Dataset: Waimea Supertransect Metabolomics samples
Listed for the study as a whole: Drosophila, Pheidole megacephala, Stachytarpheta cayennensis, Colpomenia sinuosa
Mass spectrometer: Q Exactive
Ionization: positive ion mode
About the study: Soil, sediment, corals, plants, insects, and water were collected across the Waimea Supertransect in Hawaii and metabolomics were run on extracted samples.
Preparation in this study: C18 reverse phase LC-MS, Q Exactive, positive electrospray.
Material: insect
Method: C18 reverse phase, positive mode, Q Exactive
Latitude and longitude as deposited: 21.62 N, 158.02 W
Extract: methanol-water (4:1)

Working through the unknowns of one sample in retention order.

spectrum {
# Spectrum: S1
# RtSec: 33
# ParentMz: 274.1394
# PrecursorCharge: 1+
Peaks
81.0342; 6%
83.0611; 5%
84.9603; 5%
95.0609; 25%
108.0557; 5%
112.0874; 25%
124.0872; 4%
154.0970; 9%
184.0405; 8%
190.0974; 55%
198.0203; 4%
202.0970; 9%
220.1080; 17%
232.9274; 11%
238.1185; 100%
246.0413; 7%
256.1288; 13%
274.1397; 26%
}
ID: Ion C11H20N3O5+, likely [M+H]+ of C11H19N3O5; structure open.

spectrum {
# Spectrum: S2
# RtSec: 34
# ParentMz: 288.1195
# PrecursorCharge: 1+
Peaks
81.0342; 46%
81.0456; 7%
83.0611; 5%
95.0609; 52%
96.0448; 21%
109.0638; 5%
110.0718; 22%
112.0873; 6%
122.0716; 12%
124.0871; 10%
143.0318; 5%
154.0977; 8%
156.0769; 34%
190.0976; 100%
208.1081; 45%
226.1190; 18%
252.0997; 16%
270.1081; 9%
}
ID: Losses from the precursor: 2 H2O to 252.0997, C5H8O4 to 156.0769. Fragments with one fitting formula: 156.0769 C6H10N3O2+, 154.0977 C7H12N3O+, 124.0871 C6H10N3+, 122.0716 C6H8N3+, 112.0873 C5H10N3+, 110.0718 C5H8N3+, 96.0448 C5H6NO+, 95.0609 C5H7N2+, 83.0611 C4H7N2+, 81.0456 C4H5N2+, 81.0342 C5H5O+. Often a marker: 110.0718 (histidine immonium); isomers are possible.

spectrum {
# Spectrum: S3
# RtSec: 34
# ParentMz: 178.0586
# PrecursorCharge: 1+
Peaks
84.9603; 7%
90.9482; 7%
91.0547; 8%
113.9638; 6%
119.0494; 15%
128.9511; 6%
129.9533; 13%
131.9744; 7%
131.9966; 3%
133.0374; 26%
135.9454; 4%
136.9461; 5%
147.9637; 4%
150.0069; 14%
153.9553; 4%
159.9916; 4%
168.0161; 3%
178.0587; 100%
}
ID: Likely histidine, NC(Cc1c[nH]cn1)C(=O)O (C6H9N3O2, [M+Na]+).

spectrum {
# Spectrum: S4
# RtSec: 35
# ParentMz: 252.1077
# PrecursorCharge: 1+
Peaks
85.0290; 3%
86.0606; 3%
90.0555; 27% C3H8NO2+
97.0289; 18% C5H5O2+
102.0554; 23% C4H8NO2+
112.0397; 4% C5H6NO2+
122.0602; 3%
126.0552; 3%
127.0392; 8% C6H7O3+
143.0578; 13%
152.0707; 3%
161.0683; 4%
168.0656; 7% C8H10NO3+ (CH8O4 lost)
170.0811; 13% C8H12NO3+ (CH6O4 lost)
188.0917; 29% C8H14NO4+ (CH2O2 + H2O lost)
206.1025; 4% C8H16NO5+ (CH2O2 lost)
216.0867; 77% C9H14NO5+ (2 H2O lost)
234.0972; 100%
}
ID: Ion C9H18NO7+, likely [M+H]+ of C9H17NO7; structure open. Likely class: Carboxylic acids and derivatives. (p = 0.98).
Possible structures for C9H17NO7 [M+H]+ (probability): 0.21 N-(1-Deoxy-1-fructosyl)alanine, CC(NCC1(O)OC(CO)C(O)C1O)C(=O)O | 0.16 N-(1-deoxy-fructopyranos-1-yl)-alanine betaine, CC(NCC1(O)OCC(O)C(O)C1O)C(=O)O | 0.14 CC(NC(C=O)C(O)C(O)C(O)CO)C(=O)O | 0.04 CC(NCC(=O)C(O)C(O)C(O)CO)C(=O)O | 0.45 something else

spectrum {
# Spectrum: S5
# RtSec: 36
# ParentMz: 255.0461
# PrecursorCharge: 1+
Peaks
76.0220; 2%
88.0221; 100% C3H6NS+
105.0009; 3%
122.0272; 22% C3H8NO2S+
123.0557; 6% C6H7N2O+
134.0271; 95% C4H8NO2S+
255.0472; 8% C7H15N2O4S2+ precursor
}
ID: Tentatively Djenkolic Acid, NC(CSCSCC(N)C(=O)O)C(=O)O or a related isomer (C7H14N2O4S2, [M+H]+). Likely class: Carboxylic acids and derivatives. (p = 0.51).
Possible structures for C7H14N2O4S2 [M+H]+ (probability): 0.46 Djenkolic Acid, NC(CSCSCC(N)C(=O)O)C(=O)O | 0.24 NC(CCSSCC(N)C(=O)O)C(=O)O | 0.08 O=C(O)C(CS)NCNC(CS)C(=O)O | 0.04 CC(SSCC(N)C(=O)O)C(N)C(=O)O | 0.03 O=C(O)CSCNCNCSCC(=O)O | 0.15 something else

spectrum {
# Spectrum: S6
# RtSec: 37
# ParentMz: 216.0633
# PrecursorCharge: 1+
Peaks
97.0288; 11% C5H5O2+
98.9846; 100% H4O4P+
112.0399; 5% C5H6NO2+
114.0555; 9% C5H8NO2+
124.0163; 7% C2H7NO3P+ (C3H8O3 lost)
131.9507; 10%
132.9588; 7%
133.0496; 6%
142.0267; 8% C2H9NO4P+ (C3H6O2 lost)
143.0582; 5%
144.9585; 6%
155.0110; 8% C3H8O5P+ (C2H7NO lost)
157.9664; 5%
170.0817; 8%
173.0211; 71% C3H10O6P+ (C2H5N lost)
174.9693; 5%
198.0528; 70% C5H13NO5P+ (H2O lost)
216.0638; 35% C5H15NO6P+ precursor
}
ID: Likely glycerol-3-phosphoethanolamine, NCCOP(=O)(O)OCC(O)CO (C5H14NO6P, [M+H]+). (p = 0.87).
Possible structures for C5H14NO6P [M+H]+ (probability): 0.87 glycerol-3-phosphoethanolamine, NCCOP(=O)(O)OCC(O)CO | 0.13 something else

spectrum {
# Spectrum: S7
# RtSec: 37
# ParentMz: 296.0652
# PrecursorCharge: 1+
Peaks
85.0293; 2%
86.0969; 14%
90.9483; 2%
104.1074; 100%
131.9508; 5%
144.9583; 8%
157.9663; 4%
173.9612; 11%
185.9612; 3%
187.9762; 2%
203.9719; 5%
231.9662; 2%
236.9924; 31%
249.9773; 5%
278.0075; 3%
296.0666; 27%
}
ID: Losses from the precursor: C3H9N to 236.9924. Fragments with one fitting formula: 104.1074 C5H14NO+, 86.0969 C5H12N+. Often a marker: 104.1074 (choline); isomers are possible.

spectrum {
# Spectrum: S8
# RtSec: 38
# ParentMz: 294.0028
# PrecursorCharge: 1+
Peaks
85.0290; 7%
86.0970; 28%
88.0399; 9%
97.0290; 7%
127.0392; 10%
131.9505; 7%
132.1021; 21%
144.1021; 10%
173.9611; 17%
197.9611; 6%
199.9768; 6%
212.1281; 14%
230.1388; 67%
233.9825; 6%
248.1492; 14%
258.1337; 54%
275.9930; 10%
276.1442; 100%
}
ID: Reads as inorganic or metal-containing ion. This scan alone may not settle the call. (p = 0.78)

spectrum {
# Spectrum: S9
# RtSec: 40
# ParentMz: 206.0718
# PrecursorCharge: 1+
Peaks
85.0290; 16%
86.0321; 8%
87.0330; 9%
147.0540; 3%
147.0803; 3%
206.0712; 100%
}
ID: Tentative composition C6H14NaO6+. The selected precursor is its M+1 isotope peak.

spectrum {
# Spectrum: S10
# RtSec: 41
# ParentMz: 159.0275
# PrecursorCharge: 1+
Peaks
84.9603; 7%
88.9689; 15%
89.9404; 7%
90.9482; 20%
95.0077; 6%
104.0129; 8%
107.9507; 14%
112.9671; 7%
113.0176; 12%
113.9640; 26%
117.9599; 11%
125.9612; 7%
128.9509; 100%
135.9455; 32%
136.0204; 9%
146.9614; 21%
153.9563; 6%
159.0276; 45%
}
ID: Reads as inorganic or metal-containing ion. (p = 0.80)

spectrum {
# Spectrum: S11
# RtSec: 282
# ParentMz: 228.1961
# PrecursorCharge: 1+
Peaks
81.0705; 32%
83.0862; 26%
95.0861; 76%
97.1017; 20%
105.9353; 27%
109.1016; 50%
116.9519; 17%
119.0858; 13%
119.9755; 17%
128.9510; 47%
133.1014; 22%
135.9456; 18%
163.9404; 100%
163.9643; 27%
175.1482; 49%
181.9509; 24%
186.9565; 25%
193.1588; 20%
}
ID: Ion formula C13H26NO2+; adduct and structure open. Some main peaks are unassigned, so the spectrum may be mixed.

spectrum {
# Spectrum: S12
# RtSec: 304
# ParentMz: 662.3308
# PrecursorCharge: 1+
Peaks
79.0549; 22% C6H7+
81.0705; 15% C6H9+
91.0547; 23% C7H7+
93.0704; 15% C7H9+
95.0861; 13% C7H11+
105.0704; 15% C8H9+
106.0656; 23% C7H8N+
119.0860; 15% C9H11+
122.0603; 69% C7H8NO+
131.0858; 14% C10H11+
140.0708; 42% C7H10NO2+
152.0707; 36% C8H10NO2+
170.0815; 20% C8H12NO3+
188.0918; 100% C8H14NO4+
220.0371; 33% C7H11NO5P+
359.2579; 81%
560.2786; 38% C30H43NO7P+
578.2883; 55% C30H45NO8P+ (CH8O4 lost)
}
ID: Tentative composition C31H53NO12P+. (p = 0.66).
Possible structures for C31H52NO12P [M+H]+ (probability): 0.08 CCC=CCC=CCC=CCC=CCC=CCCCC(=O)OC(CO)COP(=O)(O)OCCNCC1(O)OCC(O)C(O)C1O (in silico) | 0.05 CCC=CCC=CCC=CCC=CCC=CCCCC(=O)OCC(O)COP(=O)(O)OCCNCC1(O)OCC(O)C(O)C1O (in silico) | 0.87 something else

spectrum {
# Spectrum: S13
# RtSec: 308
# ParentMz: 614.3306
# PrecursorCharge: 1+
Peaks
81.0705; 5% C6H9+
83.0862; 3%
95.0861; 4% C7H11+
106.0655; 6% C7H8N+
121.1014; 4%
122.0603; 20% C7H8NO+
134.0602; 4%
140.0706; 15% C7H10NO2+
152.0706; 12% C8H10NO2+
170.0812; 8% C8H12NO3+
188.0918; 43% C8H14NO4+
206.1024; 6% C8H16NO5+
220.0369; 14% C7H11NO5P+
311.2581; 100%
512.2773; 22%
530.2878; 26%
560.2987; 3%
578.3093; 3%
}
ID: Ion C27H53NO12P+, likely [M+H]+ of C27H52NO12P; structure open. Likely class: Glycerophospholipids. (p = 0.93).
Possible structures for C27H52NO12P [M+H]+ (probability): 0.13 CCCCCCC=CCCCCCCCC(=O)OCC(O)COP(=O)(O)OCCNCC1(O)OCC(O)C(O)C1O (in silico) | 0.06 CCCCCCC=CCCCCCCCC(=O)OC(CO)COP(=O)(O)OCCNCC1(O)OCC(O)C(O)C1O (in silico) | 0.81 something else

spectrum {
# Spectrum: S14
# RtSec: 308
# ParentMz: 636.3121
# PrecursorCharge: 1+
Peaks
120.9667; 17%
192.0642; 5% C8H11NNaO3+
195.0030; 11% C3H9NaO6P+
206.0190; 10% C4H10NNaO5P+
210.0742; 8% C8H13NNaO4+
228.0844; 22% C8H15NNaO5+
246.0949; 14% C8H17NNaO6+
290.0405; 25% C8H14NNaO7P+
308.0515; 12%
311.2586; 38% C19H35O3+
326.0613; 6%
413.2071; 29% C19H35NaO6P+
431.2170; 100% C20H33NO9+•
474.2597; 8% C21H42NNaO7P+
516.2702; 12% C23H44NNaO8P+
600.2935; 38%
618.3034; 11% C27H50NNaO11P+ (H2O lost)
636.3137; 35% C27H52NNaO12P+ precursor
}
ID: Ion C27H52NNaO12P+, likely [M+Na]+ of C27H52NO12P; structure open. Another ion of the same compound would help confirm this. (p = 0.87)

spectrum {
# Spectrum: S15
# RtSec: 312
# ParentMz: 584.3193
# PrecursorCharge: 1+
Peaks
81.0704; 6% C6H9+
83.0862; 5% C6H11+
86.0606; 6% C4H8NO+
95.0498; 3%
95.0860; 6% C7H11+
97.1019; 4% C7H13+
121.1014; 4%
122.0603; 32% C7H8NO+
135.1172; 4%
140.0708; 27% C7H10NO2+
146.9822; 4%
158.0813; 39% C7H12NO3+
176.0918; 16% C7H14NO4+
220.0369; 13% C7H11NO5P+
276.0643; 3%
311.2581; 100%
512.2774; 20%
530.2880; 13%
}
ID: Ion C26H51NO11P+, likely [M+H]+ of C26H50NO11P; structure open. (p = 0.73)
